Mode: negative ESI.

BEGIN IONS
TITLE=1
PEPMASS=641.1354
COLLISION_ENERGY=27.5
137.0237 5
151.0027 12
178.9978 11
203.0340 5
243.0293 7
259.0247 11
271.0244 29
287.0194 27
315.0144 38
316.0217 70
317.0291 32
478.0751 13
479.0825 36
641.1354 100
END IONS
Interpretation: [M-H]- of C27H30O18; probably Myricetin 3,3'-digalactoside, O=c1c(OC2OC(CO)C(O)C(O)C2O)c(-c2cc(O)c(O)c(OC3OC(CO)C(O)C(O)C3O)c2)oc2cc(O)cc(O)c12 or a near isomer. Likely class: Flavonoids. Confidence 0.88.
Assigned peaks: 641.1354 precursor; 479.0825 C21H19O13- loss of C6H10O5; 478.0751 C21H18O13-•; 316.0217 C15H8O8-•; 259.0247 C13H7O6-; 243.0293 C13H7O5-; 137.0237 C7H5O3-

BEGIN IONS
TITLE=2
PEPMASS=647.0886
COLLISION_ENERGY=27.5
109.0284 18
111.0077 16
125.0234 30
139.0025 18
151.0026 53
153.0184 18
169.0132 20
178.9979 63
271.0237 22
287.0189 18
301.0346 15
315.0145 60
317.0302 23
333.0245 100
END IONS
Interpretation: C28H23O18-; most likely C28H24O18 as [M-H]-. No structure assigned.

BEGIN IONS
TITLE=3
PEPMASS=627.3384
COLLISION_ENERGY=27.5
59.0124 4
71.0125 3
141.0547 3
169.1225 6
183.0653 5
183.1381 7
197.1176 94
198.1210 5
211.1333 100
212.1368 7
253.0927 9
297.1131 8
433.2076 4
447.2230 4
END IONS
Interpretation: Best ion formula, uncertain: C32H51O12-. Confidence 0.51.
Assigned peaks: 447.2230 C21H35O10- loss of C11H16O2; 297.1131 C18H17O4-; 253.0927 C9H17O8-; 211.1333 C12H19O3-; 197.1176 C11H17O3-

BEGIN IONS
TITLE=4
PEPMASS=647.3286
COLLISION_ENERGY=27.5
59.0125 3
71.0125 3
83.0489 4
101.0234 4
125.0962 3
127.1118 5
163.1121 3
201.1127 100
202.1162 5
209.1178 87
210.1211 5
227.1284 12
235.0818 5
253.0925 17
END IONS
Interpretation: C31H51O14-; most likely C31H52O14 as [M-H]-. No structure assigned. Confidence 0.84.
Assigned peaks: 253.0925 C9H17O8-; 235.0818 C9H15O7-; 227.1284 C12H19O4-; 209.1178 C12H17O3-; 201.1127 C10H17O4-

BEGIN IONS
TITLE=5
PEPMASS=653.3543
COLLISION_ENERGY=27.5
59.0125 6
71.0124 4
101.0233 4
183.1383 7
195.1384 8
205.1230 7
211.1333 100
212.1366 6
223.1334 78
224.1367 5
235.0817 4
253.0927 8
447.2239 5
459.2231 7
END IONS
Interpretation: C34H53O12-; most likely C34H54O12 as [M-H]-. No structure assigned. Confidence 0.75.
Assigned peaks: 459.2231 C22H35O10- loss of C12H18O2; 447.2239 C21H35O10-; 253.0927 C9H17O8-; 223.1334 C13H19O3-; 211.1333 C12H19O3-; 205.1230 C13H17O2-; 195.1384 C12H19O2-; 183.1383 C11H19O2-

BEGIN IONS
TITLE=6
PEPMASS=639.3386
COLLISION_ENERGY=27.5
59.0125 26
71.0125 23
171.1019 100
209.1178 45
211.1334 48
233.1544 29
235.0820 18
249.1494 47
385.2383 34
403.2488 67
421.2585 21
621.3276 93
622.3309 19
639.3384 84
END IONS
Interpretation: Best ion formula, uncertain: C33H51O12-. Confidence 0.63.
Assigned peaks: 639.3384 precursor; 621.3276 C33H49O11- loss of H2O; 403.2488 C24H35O5-; 385.2383 C24H33O4-; 249.1494 C15H21O3-; 235.0820 C9H15O7-; 233.1544 C15H21O2-; 211.1334 C12H19O3-; 209.1178 C12H17O3-; 171.1019 C9H15O3-

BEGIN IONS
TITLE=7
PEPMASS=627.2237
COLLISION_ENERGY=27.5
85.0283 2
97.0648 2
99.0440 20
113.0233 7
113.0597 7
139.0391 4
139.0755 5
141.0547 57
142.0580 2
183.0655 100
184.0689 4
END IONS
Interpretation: Ranked ion formulas (unconfirmed): C37H31N4O6- 0.10.

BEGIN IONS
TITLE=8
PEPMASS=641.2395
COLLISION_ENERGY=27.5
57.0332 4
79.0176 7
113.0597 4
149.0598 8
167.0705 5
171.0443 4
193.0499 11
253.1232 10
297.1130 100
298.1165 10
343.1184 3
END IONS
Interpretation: Not annotated.

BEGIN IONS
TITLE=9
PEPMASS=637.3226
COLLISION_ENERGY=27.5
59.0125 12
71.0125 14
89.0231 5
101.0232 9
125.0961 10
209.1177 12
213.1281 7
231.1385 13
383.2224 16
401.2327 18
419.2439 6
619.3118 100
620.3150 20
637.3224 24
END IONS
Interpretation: Best ion formula, uncertain: C33H49O12-. Confidence 0.56.
Assigned peaks: 637.3224 precursor; 619.3118 C33H47O11- loss of H2O; 419.2439 C24H35O6-; 401.2327 C24H33O5-; 383.2224 C24H31O4-; 231.1385 C15H19O2-; 213.1281 C15H17O-; 209.1177 C12H17O3-

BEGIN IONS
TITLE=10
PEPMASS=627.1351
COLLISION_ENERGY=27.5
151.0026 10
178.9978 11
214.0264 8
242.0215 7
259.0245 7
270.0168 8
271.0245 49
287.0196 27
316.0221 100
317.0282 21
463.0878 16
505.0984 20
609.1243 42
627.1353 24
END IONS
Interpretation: C30H27O15-; most likely C30H28O15 as [M-H]-. No structure assigned. Confidence 0.90.
Assigned peaks: 627.1353 precursor; 609.1243 C30H25O14- loss of H2O; 505.0984 C23H21O13- loss of C7H6O2; 463.0878 C21H19O12- loss of C9H8O3; 316.0221 C15H8O8-•; 259.0245 C13H7O6-

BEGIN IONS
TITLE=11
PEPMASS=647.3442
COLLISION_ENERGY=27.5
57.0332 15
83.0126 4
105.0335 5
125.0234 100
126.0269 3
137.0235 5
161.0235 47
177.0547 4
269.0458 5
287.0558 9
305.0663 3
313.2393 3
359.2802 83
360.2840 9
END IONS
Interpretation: Ranked ion formulas (unconfirmed): C36H47N4O7- 0.11.

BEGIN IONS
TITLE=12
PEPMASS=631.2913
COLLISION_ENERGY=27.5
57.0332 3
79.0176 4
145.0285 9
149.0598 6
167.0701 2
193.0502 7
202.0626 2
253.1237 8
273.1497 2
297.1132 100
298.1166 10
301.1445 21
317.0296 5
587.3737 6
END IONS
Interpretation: Not annotated.

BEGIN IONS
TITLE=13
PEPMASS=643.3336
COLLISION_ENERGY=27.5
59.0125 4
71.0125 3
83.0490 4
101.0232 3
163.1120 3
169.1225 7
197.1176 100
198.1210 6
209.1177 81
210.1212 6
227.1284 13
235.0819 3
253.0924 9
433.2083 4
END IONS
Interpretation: C32H51O13-; most likely C32H52O13 as [M-H]-. No structure assigned. Confidence 0.72.
Assigned peaks: 433.2083 C20H33O10-; 253.0924 C9H17O8-; 227.1284 C12H19O4-; 209.1177 C12H17O3-; 197.1176 C11H17O3-

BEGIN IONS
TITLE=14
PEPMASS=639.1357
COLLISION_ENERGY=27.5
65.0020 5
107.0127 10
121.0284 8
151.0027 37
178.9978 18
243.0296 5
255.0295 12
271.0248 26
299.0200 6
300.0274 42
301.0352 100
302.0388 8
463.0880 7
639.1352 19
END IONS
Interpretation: Tentatively Quercetin-3-O-(6"-feruloyl)-.beta.-galactopyranoside, COc1cc(C=CC(=O)OCC2OC(Oc3c(-c4ccc(O)c(O)c4)oc4cc(O)cc(O)c4c3=O)C(O)C(O)C2O)ccc1O or a related isomer (C31H28O15, [M-H]-). Likely class: Flavonoids. Confidence 0.52.
Assigned peaks: 639.1352 precursor; 463.0880 C21H19O12- loss of C10H8O3; 301.0352 C15H9O7-; 300.0274 C15H8O7-•; 243.0296 C13H7O5-
Candidates for C31H28O15 [M-H]-, with the chance of each: Quercetin-3-O-(6"-feruloyl)-.beta.-galactopyranoside, COc1cc(C=CC(=O)OCC2OC(Oc3c(-c4ccc(O)c(O)c4)oc4cc(O)cc(O)c4c3=O)C(O)C(O)C2O)ccc1O 38%; COc1ccc(C=CC(=O)OCC2OC(Oc3c(-c4ccc(O)c(O)c4)oc4cc(O)cc(O)c4c3=O)C(O)C(O)C2O)cc1O (in silico) 3%; not listed 59%

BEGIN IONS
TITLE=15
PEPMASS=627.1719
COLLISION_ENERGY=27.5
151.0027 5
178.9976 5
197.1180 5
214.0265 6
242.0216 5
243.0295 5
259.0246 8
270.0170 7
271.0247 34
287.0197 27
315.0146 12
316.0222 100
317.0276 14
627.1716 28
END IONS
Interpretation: Best ion formula, uncertain: C31H31O14-. Confidence 0.88.
Assigned peaks: 627.1716 precursor; 316.0222 C15H8O8-•; 259.0246 C13H7O6-; 243.0295 C13H7O5-; 197.1180 C11H17O3-

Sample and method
Source given for the study: Morella rubra
MS platform: Q Exactive
Project: Reference metabolome of Morella rubra, several tissues, redundant spectra removed
